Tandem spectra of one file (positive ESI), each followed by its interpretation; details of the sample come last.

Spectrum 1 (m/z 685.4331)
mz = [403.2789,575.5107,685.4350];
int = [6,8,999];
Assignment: Best ion formula, uncertain: C42H63NaO4P+. Another ion of the same compound would help confirm this. Observed at 15.2 min.

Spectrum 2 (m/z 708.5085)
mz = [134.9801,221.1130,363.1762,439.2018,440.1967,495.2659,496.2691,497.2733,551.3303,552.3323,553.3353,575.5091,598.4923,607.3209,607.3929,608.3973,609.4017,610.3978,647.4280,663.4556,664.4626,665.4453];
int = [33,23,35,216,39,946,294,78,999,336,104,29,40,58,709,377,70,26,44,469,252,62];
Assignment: Ranked ion formulas (unconfirmed): C44H71NO4P+ (70% of fragment height). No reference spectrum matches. Observed at 15.2 min.

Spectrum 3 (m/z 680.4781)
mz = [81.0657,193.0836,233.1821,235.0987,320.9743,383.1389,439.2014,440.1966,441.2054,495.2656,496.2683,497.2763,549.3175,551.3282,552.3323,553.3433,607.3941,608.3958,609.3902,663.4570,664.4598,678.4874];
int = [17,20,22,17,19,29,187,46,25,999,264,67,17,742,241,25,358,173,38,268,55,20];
label = ["","","","","","","C26H32O4P+","C25H31NO4P+","","C30H40O4P+","","","","C34H48O4P+","","","","","","","",""]
Assignment: Likely Tris(2,4-di-tert-butylphenyl)phosphate, CC(C)(C)c1ccc(OP(=O)(Oc2ccc(C(C)(C)C)cc2C(C)(C)C)Oc2ccc(C(C)(C)C)cc2C(C)(C)C)c(C(C)(C)C)c1 (C42H63O4P, [M+NH4]+). Likely class: Organic phosphoric acids and derivatives. Observed at 15.2 min.
Structure candidates for C42H63O4P [M+NH4]+, most likely first: Tris(2,4-di-tert-butylphenyl)phosphate, CC(C)(C)c1ccc(OP(=O)(Oc2ccc(C(C)(C)C)cc2C(C)(C)C)Oc2ccc(C(C)(C)C)cc2C(C)(C)C)c(C(C)(C)C)c1 (80%) | none of these (20%)

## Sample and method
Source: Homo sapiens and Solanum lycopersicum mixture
Instrument: maXis
Preparation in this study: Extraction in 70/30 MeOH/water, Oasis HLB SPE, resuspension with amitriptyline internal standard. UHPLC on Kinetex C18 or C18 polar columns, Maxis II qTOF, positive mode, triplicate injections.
Serum percent: 50
Extract: 70/30 methanol/water, SPE Oasis HLB
Material: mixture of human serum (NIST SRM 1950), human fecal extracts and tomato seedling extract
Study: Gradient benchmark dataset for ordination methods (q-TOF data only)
